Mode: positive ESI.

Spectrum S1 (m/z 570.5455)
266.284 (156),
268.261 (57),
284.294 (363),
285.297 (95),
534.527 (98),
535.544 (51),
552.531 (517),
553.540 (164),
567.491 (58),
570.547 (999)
Ion C35H72NO4+, likely [M+H]+ of C35H71NO4; structure open. A better scan would help confirm this. Confidence 0.87. RT 9.6 min.
Assigned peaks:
  m/z 570.547 C35H72NO4+ (precursor)
  m/z 552.531 C35H70NO3+ (H2O lost)
  m/z 284.294 C18H38NO+
  m/z 266.284 C18H36N+

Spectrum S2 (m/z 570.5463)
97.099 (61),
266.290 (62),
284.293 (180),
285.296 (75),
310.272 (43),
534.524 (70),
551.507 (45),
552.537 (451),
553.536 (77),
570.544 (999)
Ion C35H72NO4+, likely [M+H]+ of C35H71NO4; structure open. A better scan would help confirm this. Confidence 0.86. RT 9.6 min.
Assigned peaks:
  m/z 570.544 C35H72NO4+ (precursor)
  m/z 552.537 C35H70NO3+ (H2O lost)
  m/z 534.524 C35H68NO2+ (2 H2O lost)
  m/z 310.272 C19H36NO2+
  m/z 284.293 C18H38NO+

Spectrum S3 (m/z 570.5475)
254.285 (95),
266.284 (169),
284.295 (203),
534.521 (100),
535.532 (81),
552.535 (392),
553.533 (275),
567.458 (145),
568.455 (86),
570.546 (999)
Likely the lipid Cer 35:0;O3 (C35H71NO4, [M+H]+). Confidence 0.75. RT 9.6 min.
Assigned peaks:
  m/z 570.546 C35H72NO4+ (precursor)
  m/z 552.535 C35H70NO3+ (H2O lost)
  m/z 534.521 C35H68NO2+ (2 H2O lost)
  m/z 284.295 C18H38NO+
  m/z 266.284 C18H36N+
  m/z 254.285 C17H36N+

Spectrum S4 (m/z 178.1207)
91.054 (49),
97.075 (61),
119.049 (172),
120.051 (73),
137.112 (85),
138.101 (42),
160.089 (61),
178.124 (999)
Composition C11H16NO+; not identified further. RT 9.6 min.

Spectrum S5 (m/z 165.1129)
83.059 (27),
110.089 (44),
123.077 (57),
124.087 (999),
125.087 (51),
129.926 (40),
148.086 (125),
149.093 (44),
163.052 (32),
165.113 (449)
Composition C8H13N4+; not identified further. A better scan would help confirm this. Confidence 0.97. RT 9.7 min.
Assigned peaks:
  m/z 165.113 C8H13N4+ (precursor)
  m/z 148.086 C8H10N3+ (NH3 lost)
  m/z 124.087 C6H10N3+ (C2H3N lost)

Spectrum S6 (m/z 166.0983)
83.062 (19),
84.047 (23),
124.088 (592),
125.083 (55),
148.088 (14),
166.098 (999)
Ion C8H12N3O+, likely [M+H]+ of C8H11N3O; structure open. RT 9.7 min.

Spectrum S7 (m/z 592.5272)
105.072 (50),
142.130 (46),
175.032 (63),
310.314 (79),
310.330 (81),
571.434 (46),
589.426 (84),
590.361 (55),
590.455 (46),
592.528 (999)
Best ion formula, uncertain: C37H70NO4+. A better scan would help confirm this. RT 9.7 min.

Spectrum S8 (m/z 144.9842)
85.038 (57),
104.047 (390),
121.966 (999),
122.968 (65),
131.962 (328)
Likely inorganic or metal-containing ion. A better scan would help confirm this. Confidence 0.68. RT 9.7 min.

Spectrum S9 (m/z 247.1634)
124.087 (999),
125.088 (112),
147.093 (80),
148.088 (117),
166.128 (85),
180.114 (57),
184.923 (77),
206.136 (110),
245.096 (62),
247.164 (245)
Best ion formula, uncertain: C11H23N2O4+. A better scan would help confirm this. Confidence 0.64. RT 9.7 min.
Assigned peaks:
  m/z 247.164 C11H23N2O4+ (precursor)
  m/z 148.088 C10H12O+•

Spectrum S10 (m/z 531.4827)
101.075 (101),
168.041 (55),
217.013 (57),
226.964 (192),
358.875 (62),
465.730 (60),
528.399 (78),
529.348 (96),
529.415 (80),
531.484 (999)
Best ion formula, uncertain: C32H64N2NaO2+. This ion alone may not settle the call. RT 9.7 min.

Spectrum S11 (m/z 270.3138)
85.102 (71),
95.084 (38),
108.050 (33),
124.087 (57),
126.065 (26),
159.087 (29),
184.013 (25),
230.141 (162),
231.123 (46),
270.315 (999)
Best ion formula, uncertain: C18H40N+. A better scan would help confirm this. RT 9.7 min.

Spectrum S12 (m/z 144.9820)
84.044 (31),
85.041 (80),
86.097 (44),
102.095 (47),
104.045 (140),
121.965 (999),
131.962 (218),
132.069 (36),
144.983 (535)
Best ion formula, uncertain: C5H2N2NaS+. A better scan would help confirm this. Much of the strong signal is not assigned to this ion. RT 9.8 min.

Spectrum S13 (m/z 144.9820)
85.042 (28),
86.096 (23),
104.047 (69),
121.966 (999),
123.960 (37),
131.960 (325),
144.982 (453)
Likely inorganic or metal-containing ion. Confidence 0.80. RT 9.8 min.

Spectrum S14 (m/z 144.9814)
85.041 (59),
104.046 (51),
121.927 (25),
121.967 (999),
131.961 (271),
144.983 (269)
Likely inorganic or metal-containing ion. Confidence 0.80. RT 9.8 min.

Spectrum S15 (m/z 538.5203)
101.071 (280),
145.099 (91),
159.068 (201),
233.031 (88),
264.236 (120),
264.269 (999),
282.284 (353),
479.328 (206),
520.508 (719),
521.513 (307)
Likely the lipid Cer 34:1;O2 (C34H67NO3, [M+H]+). Confidence 0.75. RT 9.9 min.
Assigned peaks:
  m/z 520.508 C34H66NO2+ (H2O lost)
  m/z 264.269 C18H34N+

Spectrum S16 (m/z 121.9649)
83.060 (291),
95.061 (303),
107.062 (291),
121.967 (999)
Likely inorganic or metal-containing ion. A better scan would help confirm this. Confidence 0.56. RT 9.9 min.

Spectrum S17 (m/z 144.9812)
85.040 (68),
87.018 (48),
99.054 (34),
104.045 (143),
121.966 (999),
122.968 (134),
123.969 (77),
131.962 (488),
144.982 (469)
Likely inorganic or metal-containing ion. Confidence 0.80. RT 9.9 min.

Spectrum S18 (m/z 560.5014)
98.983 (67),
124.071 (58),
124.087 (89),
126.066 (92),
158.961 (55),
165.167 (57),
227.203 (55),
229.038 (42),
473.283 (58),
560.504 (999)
Best ion formula, uncertain: C36H66NO3+. A better scan would help confirm this. RT 9.9 min.

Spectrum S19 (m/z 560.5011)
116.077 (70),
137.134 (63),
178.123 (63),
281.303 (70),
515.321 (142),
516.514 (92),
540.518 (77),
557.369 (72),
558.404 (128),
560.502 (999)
Best ion formula, uncertain: C36H66NO3+. A better scan would help confirm this. RT 9.9 min.

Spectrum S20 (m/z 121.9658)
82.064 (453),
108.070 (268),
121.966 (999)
Likely inorganic or metal-containing ion. A better scan would help confirm this. Confidence 0.57. RT 9.9 min.

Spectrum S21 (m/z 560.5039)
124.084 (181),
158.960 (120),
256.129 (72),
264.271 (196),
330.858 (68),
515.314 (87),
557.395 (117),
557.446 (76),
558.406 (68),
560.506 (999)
Best ion formula, uncertain: C36H66NO3+. A better scan would help confirm this. RT 9.9 min.

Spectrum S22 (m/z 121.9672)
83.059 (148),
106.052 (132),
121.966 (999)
Likely inorganic or metal-containing ion. A better scan would help confirm this. Confidence 0.69. RT 9.9 min.

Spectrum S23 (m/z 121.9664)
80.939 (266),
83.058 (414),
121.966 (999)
Likely inorganic or metal-containing ion. A better scan would help confirm this. Confidence 0.70. RT 10.0 min.

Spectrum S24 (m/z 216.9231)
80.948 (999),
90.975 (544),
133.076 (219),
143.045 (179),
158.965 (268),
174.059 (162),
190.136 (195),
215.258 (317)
Likely inorganic or metal-containing ion. Confidence 0.80. RT 10.1 min.

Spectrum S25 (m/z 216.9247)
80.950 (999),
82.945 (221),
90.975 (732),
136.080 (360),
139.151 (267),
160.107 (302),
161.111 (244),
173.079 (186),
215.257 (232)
Likely inorganic or metal-containing ion. A better scan would help confirm this. Confidence 0.65. RT 10.1 min.

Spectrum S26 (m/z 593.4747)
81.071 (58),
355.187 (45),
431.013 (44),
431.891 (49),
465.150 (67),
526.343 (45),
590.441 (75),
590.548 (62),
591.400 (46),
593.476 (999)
Best ion formula, uncertain: C36H65O6+. A better scan would help confirm this. RT 10.2 min.

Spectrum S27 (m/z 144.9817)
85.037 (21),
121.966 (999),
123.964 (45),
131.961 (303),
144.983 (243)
Likely inorganic or metal-containing ion. Confidence 0.80. RT 10.3 min.

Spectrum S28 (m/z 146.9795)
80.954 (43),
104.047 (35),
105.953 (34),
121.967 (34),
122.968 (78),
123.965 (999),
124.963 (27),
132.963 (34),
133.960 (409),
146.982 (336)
Likely inorganic or metal-containing ion. Confidence 0.80. RT 10.3 min.

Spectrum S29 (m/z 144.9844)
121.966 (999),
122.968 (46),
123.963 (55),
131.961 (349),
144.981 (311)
Likely inorganic or metal-containing ion. A better scan would help confirm this. Confidence 0.62. RT 10.4 min.

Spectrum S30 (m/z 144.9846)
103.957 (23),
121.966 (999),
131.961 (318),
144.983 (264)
Likely inorganic or metal-containing ion. A better scan would help confirm this. Confidence 0.67. RT 10.4 min.

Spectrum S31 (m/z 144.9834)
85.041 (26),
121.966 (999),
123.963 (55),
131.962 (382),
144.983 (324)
Best ion formula, uncertain: C5H2N2NaS+. A better scan would help confirm this. Much of the strong signal is not assigned to this ion. RT 10.4 min.

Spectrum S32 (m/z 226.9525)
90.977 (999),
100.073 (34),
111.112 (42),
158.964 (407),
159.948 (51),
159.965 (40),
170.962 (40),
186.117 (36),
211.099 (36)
Reads as salt cluster ion (C3HO4F3Na3+). Confidence 0.97. RT 10.4 min.

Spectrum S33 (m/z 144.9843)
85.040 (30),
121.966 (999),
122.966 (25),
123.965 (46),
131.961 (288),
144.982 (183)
Likely inorganic or metal-containing ion. A better scan would help confirm this. Confidence 0.72. RT 10.4 min.

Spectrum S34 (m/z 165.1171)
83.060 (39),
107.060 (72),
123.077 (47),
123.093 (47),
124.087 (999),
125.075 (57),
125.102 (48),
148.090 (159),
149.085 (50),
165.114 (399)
Mass differences fit NH3 to 148.090. RT 10.4 min.

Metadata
Source: Homo sapiens
Instrument: maXis impact HD
Method: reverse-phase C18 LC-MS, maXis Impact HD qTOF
Extract: 90% ethanol-water
Material: stool (fecal swab)
Title: American Gut Phase 1 - Metabolomics
